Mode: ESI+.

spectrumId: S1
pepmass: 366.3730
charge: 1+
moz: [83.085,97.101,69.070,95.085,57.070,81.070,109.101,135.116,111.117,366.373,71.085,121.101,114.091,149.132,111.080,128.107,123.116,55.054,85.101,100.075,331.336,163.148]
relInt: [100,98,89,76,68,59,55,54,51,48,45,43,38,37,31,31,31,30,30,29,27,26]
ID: Mass differences fit H2O + NH3 to 331.336. Assigned ions: 97.101 C7H13+, 95.085 C7H11+, 83.085 C6H11+, 81.070 C6H9+, 69.070 C5H9+, 57.070 C4H9+. C24H48NO+; most likely C24H47NO as [M+H]+. No structure assigned. Likely class: Fatty Acyls. tR 22.2 min.

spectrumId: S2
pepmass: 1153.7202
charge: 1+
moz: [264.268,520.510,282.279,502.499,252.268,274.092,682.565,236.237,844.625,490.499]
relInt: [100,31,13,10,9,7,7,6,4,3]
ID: [M+H]+ of C57H104N2O21; a weak lead is GM3 d18:1/16:0, CCCCCCCCCCCCCC=CC(O)C(COC1OC(CO)C(OC2OC(CO)C(O)C(OC3(C(=O)O)CC(O)C(NC(C)=O)C(C(O)C(O)CO)O3)C2O)C(O)C1O)NC(=O)CCCCCCCCCCCCCCC or something close to it. tR 22.2 min.
Structure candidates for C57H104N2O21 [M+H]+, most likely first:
- GM3 d18:1/16:0, CCCCCCCCCCCCCC=CC(O)C(COC1OC(CO)C(OC2OC(CO)C(O)C(OC3(C(=O)O)CC(O)C(NC(C)=O)C(C(O)C(O)CO)O3)C2O)C(O)C1O)NC(=O)CCCCCCCCCCCCCCC: 64%
- none of these: 36%

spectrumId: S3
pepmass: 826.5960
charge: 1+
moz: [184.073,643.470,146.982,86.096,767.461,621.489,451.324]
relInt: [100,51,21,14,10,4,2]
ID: Probably PC 38:4;O, C46H84NO9P, as [M+H]+. tR 22.2 min.

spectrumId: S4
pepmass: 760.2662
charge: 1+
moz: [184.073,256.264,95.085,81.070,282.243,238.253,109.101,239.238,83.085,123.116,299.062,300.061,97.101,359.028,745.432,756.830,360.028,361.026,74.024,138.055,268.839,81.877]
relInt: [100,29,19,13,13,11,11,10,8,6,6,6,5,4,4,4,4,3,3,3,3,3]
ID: By mass alone: 123.116 C9H15+, 109.101 C8H13+, 95.085 C7H11+, 83.085 C6H11+, 81.070 C6H9+. No confident formula. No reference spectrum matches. tR 22.3 min.

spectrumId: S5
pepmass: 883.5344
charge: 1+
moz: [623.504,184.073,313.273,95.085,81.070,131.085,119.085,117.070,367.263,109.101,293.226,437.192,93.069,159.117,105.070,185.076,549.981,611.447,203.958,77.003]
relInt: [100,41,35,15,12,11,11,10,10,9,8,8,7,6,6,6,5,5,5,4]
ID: By mass alone: 131.085 C10H11+, 119.085 C9H11+, 117.070 C9H9+, 95.085 C7H11+, 81.070 C6H9+. No confident formula. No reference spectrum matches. tR 22.3 min.

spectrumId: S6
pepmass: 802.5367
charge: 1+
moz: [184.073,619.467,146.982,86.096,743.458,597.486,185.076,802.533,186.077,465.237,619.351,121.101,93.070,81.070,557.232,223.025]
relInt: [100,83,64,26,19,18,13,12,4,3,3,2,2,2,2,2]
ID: Fragment formulas: 146.982 C2H5NaO4P+, 86.096 C5H12N+. Best ion formula, uncertain: C44H78NNaO8P+. Likely class: Glycerophospholipids. tR 22.3 min.

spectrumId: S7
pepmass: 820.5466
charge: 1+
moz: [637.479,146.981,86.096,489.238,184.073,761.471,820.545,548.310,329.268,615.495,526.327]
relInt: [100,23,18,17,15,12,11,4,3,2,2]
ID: Mass differences fit C3H9N to 761.471. C44H80NNaO9P+; most likely C44H80NO9P as [M+Na]+. No structure assigned. tR 22.3 min.

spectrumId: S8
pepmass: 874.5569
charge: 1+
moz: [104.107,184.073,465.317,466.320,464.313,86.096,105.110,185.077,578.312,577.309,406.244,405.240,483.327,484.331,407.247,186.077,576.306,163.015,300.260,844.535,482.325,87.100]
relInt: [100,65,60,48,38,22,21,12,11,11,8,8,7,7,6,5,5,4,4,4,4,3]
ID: By mass alone: 104.107 C5H14NO+, 86.096 C5H12N+. Possible markers: 104.107 (choline). No confident formula. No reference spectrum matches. tR 22.3 min.

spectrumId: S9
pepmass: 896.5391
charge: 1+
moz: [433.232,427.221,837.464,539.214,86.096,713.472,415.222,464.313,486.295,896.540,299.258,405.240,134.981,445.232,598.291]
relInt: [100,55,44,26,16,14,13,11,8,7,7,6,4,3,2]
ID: Mass differences fit C3H9N to 837.464. By mass alone: 86.096 C5H12N+. Possible markers: 86.096 (leucine or isoleucine immonium). No confident formula. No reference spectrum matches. tR 22.3 min.

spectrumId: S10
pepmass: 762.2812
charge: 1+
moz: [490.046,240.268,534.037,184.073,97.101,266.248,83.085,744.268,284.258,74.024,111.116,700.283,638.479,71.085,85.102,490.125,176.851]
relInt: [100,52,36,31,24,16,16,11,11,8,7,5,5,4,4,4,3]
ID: Mass differences fit H2O to 744.268. By mass alone: 111.116 C8H15+, 97.101 C7H13+, 83.085 C6H11+, 74.024 C2H4NO2+. No confident formula. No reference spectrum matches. tR 22.3 min.

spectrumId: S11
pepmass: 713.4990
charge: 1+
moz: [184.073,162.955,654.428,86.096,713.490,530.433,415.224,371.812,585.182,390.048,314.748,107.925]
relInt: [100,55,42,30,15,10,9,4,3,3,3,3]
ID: A weak lead: SM 32:1;O2, C37H75N2O6P, [M+K]+. This scan alone may not settle the call. tR 22.4 min.

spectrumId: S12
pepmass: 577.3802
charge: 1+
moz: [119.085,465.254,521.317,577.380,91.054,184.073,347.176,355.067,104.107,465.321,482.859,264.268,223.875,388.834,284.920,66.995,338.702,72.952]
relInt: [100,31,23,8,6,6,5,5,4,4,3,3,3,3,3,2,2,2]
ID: Mass differences fit C4H8 to 521.317. By mass alone: 119.085 C9H11+, 91.054 C7H7+. No confident formula. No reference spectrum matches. tR 22.4 min.

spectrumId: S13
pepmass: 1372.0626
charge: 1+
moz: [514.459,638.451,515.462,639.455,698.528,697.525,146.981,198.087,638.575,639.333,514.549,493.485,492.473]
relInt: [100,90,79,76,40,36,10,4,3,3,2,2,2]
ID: Ion formula C74H150N4NaO12P2+; adduct and structure open. This ion alone may not settle the call. Some main peaks are unassigned, so the spectrum may be mixed. tR 22.4 min.

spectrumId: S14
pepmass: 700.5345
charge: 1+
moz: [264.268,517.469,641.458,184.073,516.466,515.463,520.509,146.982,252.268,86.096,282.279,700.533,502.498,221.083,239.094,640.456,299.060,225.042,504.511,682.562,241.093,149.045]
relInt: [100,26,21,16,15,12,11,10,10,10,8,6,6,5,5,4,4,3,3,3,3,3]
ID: Mass differences fit C3H9N to 641.458. By mass alone: 86.096 C5H12N+. Candidate ion formulas, none certain: C39H74NO9+ (score 0.32, explains 81%). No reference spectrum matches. tR 22.4 min.

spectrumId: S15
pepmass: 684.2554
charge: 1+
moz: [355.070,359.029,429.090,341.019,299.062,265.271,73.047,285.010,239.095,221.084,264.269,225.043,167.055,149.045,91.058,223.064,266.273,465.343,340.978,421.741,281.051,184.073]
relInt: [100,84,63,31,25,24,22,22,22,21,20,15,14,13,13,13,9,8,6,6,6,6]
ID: Reads as siloxane background ion. tR 22.4 min.

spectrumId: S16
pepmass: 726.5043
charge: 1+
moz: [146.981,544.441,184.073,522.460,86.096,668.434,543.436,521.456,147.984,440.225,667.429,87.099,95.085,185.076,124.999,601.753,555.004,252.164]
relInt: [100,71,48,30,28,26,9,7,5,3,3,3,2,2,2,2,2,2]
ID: Main product ions: 146.981 C2H5NaO4P+, 86.096 C5H12N+. Probably PC 30:1, C38H74NO8P, as [M+Na]+. tR 22.4 min.

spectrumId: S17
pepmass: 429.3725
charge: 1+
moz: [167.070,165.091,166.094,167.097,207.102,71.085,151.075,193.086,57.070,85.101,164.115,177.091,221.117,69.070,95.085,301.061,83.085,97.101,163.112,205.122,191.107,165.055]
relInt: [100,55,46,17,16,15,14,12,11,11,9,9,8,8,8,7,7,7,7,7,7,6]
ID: Best ion formula, uncertain: C29H49O2+. This scan alone may not settle the call. Some main peaks are unassigned, so the spectrum may be mixed. tR 22.4 min.

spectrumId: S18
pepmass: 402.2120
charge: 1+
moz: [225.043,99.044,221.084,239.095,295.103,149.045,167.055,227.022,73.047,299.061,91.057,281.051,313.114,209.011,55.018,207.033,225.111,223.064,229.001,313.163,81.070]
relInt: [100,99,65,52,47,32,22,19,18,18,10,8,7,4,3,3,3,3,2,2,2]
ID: Reads as siloxane background ion. tR 22.4 min.

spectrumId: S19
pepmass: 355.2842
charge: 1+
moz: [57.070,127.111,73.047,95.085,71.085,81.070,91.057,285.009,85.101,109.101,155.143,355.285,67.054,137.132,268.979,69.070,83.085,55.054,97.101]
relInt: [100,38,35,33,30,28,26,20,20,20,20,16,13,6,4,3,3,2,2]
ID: Assigned ions: 127.111 C8H15O+, 95.085 C7H11+, 57.070 C4H9+. Best ion formula, uncertain: C21H39O4+. tR 22.4 min.

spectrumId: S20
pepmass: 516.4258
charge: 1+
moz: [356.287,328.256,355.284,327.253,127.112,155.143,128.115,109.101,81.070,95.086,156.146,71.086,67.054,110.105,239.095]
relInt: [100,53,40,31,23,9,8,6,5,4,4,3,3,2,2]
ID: Ion formula C29H58NO6+; adduct and structure open. Some main peaks are unassigned, so the spectrum may be mixed. tR 22.4 min.

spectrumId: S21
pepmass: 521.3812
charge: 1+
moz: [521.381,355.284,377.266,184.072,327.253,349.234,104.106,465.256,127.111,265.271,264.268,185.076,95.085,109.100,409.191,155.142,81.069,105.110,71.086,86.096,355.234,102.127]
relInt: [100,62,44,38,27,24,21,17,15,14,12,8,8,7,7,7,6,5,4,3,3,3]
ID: By mass alone: 127.111 C8H15O+, 109.100 C8H13+, 104.106 C5H14NO+, 95.085 C7H11+, 81.069 C6H9+. Possible markers: 104.106 (choline). No confident formula. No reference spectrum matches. tR 22.4 min.

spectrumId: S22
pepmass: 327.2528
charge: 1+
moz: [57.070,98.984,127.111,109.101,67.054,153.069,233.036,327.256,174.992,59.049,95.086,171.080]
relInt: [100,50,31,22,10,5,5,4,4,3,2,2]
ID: Best ion formula, uncertain: C19H35O4+. May be an in-source fragment. tR 22.4 min.

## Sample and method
Sample origin: Homo sapiens
Acquired on: Orbitrap Eclipse
Material: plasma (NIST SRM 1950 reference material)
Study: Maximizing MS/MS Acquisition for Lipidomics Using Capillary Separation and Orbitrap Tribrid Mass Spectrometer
Keywords: lipidomics, nanoLC, tribrid instrument
MassIVE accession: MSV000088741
